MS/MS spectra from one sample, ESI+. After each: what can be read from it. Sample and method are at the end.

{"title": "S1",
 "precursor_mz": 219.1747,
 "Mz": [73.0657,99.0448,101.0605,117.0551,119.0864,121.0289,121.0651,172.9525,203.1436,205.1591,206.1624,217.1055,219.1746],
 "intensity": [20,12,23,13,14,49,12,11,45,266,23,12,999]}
Tentative composition C15H23O+. Confidence 0.83. Elutes at 6.8 min.
Peaks: m/z 219.1746 C15H23O+ precursor; m/z 205.1591 C14H21O+ (loss of CH2); m/z 203.1436 C14H19O+ (loss of CH4); m/z 121.0651 C8H9O+ (loss of C7H14); m/z 119.0864 C9H11+; m/z 73.0657 C4H9O+

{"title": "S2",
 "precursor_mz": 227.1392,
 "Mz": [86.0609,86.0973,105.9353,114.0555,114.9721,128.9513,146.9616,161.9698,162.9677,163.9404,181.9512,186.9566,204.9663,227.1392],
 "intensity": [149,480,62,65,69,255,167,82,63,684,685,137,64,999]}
Ion C11H19N2O3+, likely [M+H]+ of C11H18N2O3; structure open. Much of the strong signal is not assigned to this ion. Elutes at 6.8 min.

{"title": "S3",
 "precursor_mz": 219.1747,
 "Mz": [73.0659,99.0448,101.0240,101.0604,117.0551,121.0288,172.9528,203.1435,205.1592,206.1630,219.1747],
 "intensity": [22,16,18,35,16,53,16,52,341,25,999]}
Tentative composition C15H23O+. Confidence 0.83. Elutes at 7.0 min.
Peaks: m/z 219.1747 C15H23O+ precursor; m/z 205.1592 C14H21O+ (loss of CH2); m/z 203.1435 C14H19O+ (loss of CH4); m/z 73.0659 C4H9O+

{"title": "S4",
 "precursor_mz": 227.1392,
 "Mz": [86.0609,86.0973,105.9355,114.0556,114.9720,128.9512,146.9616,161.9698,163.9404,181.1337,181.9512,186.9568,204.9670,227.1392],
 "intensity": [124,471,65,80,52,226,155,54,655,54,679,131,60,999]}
Ion C11H19N2O3+, likely [M+H]+ of C11H18N2O3; structure open. Much of the strong signal is not assigned to this ion. Elutes at 7.0 min.

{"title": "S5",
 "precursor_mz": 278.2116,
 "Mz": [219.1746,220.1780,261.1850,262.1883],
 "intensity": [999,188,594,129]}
Tentative composition C17H28NO2+. Confidence 0.80. Elutes at 7.1 min.
Peaks: m/z 261.1850 C17H25O2+ (loss of NH3); m/z 219.1746 C15H23O+ (loss of C2H5NO)

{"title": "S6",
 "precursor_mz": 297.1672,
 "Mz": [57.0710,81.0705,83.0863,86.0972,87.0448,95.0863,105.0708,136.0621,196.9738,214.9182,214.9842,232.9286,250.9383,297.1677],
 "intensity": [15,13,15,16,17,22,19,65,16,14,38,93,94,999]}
Low-mass fragments fit 105.0708 C8H9+, 95.0863 C7H11+, 87.0448 C4H7O2+, 86.0972 C5H12N+, 83.0863 C6H11+, 81.0705 C6H9+. Possible markers: 86.0972 (leucine or isoleucine immonium). Elutes at 7.2 min.

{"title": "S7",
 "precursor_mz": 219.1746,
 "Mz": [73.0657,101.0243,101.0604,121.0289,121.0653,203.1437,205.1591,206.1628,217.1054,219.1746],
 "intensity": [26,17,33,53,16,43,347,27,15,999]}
Tentative composition C15H23O+. Confidence 0.83. Elutes at 7.3 min.
Peaks: m/z 219.1746 C15H23O+ precursor; m/z 205.1591 C14H21O+ (loss of CH2); m/z 203.1437 C14H19O+ (loss of CH4); m/z 121.0653 C8H9O+ (loss of C7H14); m/z 73.0657 C4H9O+

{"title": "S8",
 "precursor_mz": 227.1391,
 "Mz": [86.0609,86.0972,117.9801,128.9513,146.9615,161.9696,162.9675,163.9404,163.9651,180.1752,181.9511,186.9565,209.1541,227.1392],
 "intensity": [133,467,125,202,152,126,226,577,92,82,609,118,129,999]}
Ion C11H19N2O3+, likely [M+H]+ of C11H18N2O3; structure open. Much of the strong signal is not assigned to this ion. Elutes at 7.3 min.

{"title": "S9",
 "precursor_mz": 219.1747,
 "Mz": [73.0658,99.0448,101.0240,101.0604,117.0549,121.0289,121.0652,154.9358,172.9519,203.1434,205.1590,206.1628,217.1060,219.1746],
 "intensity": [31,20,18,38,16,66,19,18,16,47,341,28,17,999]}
Tentative composition C15H23O+. Confidence 0.83. Elutes at 7.5 min.
Peaks: m/z 219.1746 C15H23O+ precursor; m/z 205.1590 C14H21O+ (loss of CH2); m/z 203.1434 C14H19O+ (loss of CH4); m/z 121.0652 C8H9O+ (loss of C7H14); m/z 73.0658 C4H9O+

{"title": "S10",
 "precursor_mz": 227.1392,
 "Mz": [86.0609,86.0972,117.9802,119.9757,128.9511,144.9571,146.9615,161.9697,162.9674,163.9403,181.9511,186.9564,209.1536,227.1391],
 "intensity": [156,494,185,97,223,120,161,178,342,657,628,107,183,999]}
Ion C11H19N2O3+, likely [M+H]+ of C11H18N2O3; structure open. Much of the strong signal is not assigned to this ion. Elutes at 7.5 min.

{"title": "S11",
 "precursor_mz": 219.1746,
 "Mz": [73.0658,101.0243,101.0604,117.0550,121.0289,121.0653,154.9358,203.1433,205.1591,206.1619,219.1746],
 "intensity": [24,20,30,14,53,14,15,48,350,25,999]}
Tentative composition C15H23O+. Confidence 0.83. Elutes at 7.7 min.
Peaks: m/z 219.1746 C15H23O+ precursor; m/z 205.1591 C14H21O+ (loss of CH2); m/z 203.1433 C14H19O+ (loss of CH4); m/z 121.0653 C8H9O+ (loss of C7H14); m/z 73.0658 C4H9O+

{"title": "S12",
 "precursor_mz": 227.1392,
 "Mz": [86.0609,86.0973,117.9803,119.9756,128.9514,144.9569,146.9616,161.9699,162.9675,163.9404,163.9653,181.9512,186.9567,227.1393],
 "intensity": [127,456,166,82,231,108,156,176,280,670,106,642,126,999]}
Ion C11H19N2O3+, likely [M+H]+ of C11H18N2O3; structure open. Much of the strong signal is not assigned to this ion. Elutes at 7.7 min.

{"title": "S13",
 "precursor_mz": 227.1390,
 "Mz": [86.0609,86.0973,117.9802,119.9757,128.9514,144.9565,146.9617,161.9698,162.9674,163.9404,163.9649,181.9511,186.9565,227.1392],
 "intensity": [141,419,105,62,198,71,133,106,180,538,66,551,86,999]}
Ion C11H19N2O3+, likely [M+H]+ of C11H18N2O3; structure open. Much of the strong signal is not assigned to this ion. Elutes at 7.9 min.

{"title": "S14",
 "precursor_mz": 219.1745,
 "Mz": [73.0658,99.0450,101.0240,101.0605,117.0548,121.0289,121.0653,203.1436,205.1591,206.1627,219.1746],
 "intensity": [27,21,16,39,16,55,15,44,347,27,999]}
Tentative composition C15H23O+. Confidence 0.83. Elutes at 8.0 min.
Peaks: m/z 219.1746 C15H23O+ precursor; m/z 205.1591 C14H21O+ (loss of CH2); m/z 203.1436 C14H19O+ (loss of CH4); m/z 121.0653 C8H9O+ (loss of C7H14); m/z 73.0658 C4H9O+

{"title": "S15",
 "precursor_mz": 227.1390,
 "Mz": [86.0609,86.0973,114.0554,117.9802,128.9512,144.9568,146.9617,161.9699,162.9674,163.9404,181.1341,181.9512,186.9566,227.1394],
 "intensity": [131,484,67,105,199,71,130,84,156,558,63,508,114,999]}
Ion C11H19N2O3+, likely [M+H]+ of C11H18N2O3; structure open. Much of the strong signal is not assigned to this ion. Elutes at 8.2 min.

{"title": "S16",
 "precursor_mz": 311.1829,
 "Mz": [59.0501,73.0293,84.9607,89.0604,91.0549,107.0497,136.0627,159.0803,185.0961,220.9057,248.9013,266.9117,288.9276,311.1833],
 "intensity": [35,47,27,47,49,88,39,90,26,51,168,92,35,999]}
Low-mass fragments fit 107.0497 C7H7O+, 91.0549 C7H7+, 89.0604 C4H9O2+, 73.0293 C3H5O2+, 59.0501 C3H7O+. Possible markers: 91.0549 (benzyl or tropylium), 89.0604 (polyethylene glycol unit). Elutes at 8.3 min.

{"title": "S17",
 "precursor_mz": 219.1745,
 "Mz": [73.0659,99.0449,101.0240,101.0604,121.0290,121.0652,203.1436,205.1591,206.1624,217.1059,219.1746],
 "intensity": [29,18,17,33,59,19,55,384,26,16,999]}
Tentative composition C15H23O+. Confidence 0.83. Elutes at 8.4 min.
Peaks: m/z 219.1746 C15H23O+ precursor; m/z 205.1591 C14H21O+ (loss of CH2); m/z 203.1436 C14H19O+ (loss of CH4); m/z 121.0652 C8H9O+ (loss of C7H14); m/z 73.0659 C4H9O+

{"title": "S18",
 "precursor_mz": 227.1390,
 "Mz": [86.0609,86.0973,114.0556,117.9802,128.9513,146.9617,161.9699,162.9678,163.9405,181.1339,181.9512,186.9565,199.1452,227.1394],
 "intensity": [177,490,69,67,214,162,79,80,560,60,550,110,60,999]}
Ion C11H19N2O3+, likely [M+H]+ of C11H18N2O3; structure open. Elutes at 8.4 min.

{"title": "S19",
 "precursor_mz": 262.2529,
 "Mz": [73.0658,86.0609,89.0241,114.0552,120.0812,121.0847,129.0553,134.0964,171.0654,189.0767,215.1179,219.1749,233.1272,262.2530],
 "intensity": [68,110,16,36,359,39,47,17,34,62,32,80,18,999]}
Low-mass fragments fit 120.0812 C8H10N+. Possible markers: 120.0812 (phenylalanine immonium). Elutes at 8.5 min.

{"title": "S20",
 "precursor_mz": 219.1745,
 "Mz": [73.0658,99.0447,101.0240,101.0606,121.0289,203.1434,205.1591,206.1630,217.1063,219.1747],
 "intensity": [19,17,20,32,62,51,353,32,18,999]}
Tentative composition C15H23O+. Confidence 0.83. Elutes at 8.5 min.
Peaks: m/z 219.1747 C15H23O+ precursor; m/z 205.1591 C14H21O+ (loss of CH2); m/z 203.1434 C14H19O+ (loss of CH4); m/z 73.0658 C4H9O+

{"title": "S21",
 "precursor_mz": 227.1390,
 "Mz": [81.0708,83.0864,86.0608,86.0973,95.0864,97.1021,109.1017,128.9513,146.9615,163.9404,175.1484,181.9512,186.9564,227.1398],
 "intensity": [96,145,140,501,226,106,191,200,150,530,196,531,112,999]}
Ion C11H19N2O3+, likely [M+H]+ of C11H18N2O3; structure open. Elutes at 8.6 min.

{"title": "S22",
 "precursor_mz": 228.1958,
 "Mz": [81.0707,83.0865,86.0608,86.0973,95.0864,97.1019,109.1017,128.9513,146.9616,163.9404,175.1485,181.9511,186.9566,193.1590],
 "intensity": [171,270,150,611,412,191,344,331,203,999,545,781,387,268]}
The ion is C13H26NO2+. Confidence 0.96. Elutes at 8.6 min.
Peaks: m/z 193.1590 C13H21O+ (loss of H2O + NH3); m/z 175.1485 C13H19+ (loss of 2 H2O + NH3); m/z 109.1017 C8H13+; m/z 97.1019 C7H13+; m/z 95.0864 C7H11+; m/z 86.0973 C5H12N+; m/z 86.0608 C4H8NO+; m/z 83.0865 C6H11+; m/z 81.0707 C6H9+

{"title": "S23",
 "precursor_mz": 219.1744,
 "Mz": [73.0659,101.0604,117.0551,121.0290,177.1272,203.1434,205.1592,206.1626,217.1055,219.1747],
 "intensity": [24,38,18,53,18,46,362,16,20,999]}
Tentative composition C15H23O+. Confidence 0.83. Elutes at 8.7 min.
Peaks: m/z 219.1747 C15H23O+ precursor; m/z 205.1592 C14H21O+ (loss of CH2); m/z 203.1434 C14H19O+ (loss of CH4); m/z 177.1272 C12H17O+ (loss of C3H6); m/z 73.0659 C4H9O+

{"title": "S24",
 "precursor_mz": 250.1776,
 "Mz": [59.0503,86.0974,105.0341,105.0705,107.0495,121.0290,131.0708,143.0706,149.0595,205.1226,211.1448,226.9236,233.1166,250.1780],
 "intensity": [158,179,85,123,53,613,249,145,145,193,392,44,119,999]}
The ion is C13H25NNaO2+. Another ion of the same compound would help confirm this. Elutes at 8.8 min.

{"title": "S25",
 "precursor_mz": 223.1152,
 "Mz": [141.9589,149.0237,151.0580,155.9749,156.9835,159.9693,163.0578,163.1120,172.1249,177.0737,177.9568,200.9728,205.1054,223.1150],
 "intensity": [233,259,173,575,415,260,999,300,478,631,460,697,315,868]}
Tentative composition C13H19OS+. This spectrum alone may not be enough to confirm it. Elutes at 8.8 min.

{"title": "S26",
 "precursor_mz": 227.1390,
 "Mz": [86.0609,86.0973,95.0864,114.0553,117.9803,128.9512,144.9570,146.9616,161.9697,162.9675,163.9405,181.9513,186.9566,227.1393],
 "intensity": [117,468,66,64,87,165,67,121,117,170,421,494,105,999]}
Ion C11H19N2O3+, likely [M+H]+ of C11H18N2O3; structure open. Much of the strong signal is not assigned to this ion. Elutes at 8.9 min.

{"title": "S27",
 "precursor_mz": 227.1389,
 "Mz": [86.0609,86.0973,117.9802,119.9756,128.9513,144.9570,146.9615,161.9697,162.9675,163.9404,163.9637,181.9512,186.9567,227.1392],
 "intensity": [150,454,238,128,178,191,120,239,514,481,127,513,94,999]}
Ion C11H19N2O3+, likely [M+H]+ of C11H18N2O3; structure open. Much of the strong signal is not assigned to this ion. Elutes at 9.1 min.

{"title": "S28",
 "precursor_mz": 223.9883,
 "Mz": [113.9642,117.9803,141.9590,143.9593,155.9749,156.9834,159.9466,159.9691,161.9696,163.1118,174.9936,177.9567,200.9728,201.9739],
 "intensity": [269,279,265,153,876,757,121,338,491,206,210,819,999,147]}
Reads as inorganic or metal-containing ion. Confidence 0.80. Elutes at 9.1 min.

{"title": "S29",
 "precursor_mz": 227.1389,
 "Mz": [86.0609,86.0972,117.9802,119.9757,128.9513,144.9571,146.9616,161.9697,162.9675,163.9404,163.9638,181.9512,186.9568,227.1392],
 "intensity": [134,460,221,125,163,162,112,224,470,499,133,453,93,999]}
Ion C11H19N2O3+, likely [M+H]+ of C11H18N2O3; structure open. Much of the strong signal is not assigned to this ion. Elutes at 9.2 min.

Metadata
Acquired on: Q Exactive
This injection: run type: blank
Study: Fusarium
